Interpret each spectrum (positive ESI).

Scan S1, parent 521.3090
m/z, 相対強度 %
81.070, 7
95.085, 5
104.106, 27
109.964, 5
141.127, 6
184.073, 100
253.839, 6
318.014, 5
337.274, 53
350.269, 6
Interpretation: Fragments with one fitting formula: 141.127 C9H17O+, 104.106 C5H14NO+, 95.085 C7H11+, 81.070 C6H9+. Commonly read as 104.106 (choline), though other structures fit. It comes off at 1017 s.

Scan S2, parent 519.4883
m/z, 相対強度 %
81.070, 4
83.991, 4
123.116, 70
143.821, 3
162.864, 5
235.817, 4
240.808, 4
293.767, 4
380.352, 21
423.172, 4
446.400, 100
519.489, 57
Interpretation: C33H63N2O2+; most likely C33H62N2O2 as [M+H]+. No structure assigned. It comes off at 1006 s.

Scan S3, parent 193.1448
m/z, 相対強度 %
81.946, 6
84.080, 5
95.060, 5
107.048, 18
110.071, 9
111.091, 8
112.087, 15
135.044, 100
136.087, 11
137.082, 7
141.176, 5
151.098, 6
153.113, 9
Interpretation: Fragments with one fitting formula: 153.113 C7H13N4+, 151.098 C7H11N4+, 137.082 C6H9N4+, 136.087 C7H10N3+, 112.087 C5H10N3+, 111.091 C6H11N2+, 110.071 C5H8N3+, 95.060 C5H7N2+, 84.080 C5H10N+. It comes off at 1018 s.

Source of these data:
Mass spectrometer: Orbitrap Fusion
Sample: run type: pooled QC; method: HSS T3 reversed-phase LC, positive ESI, Orbitrap Fusion
Dataset: Sorghum Root Metabolomics
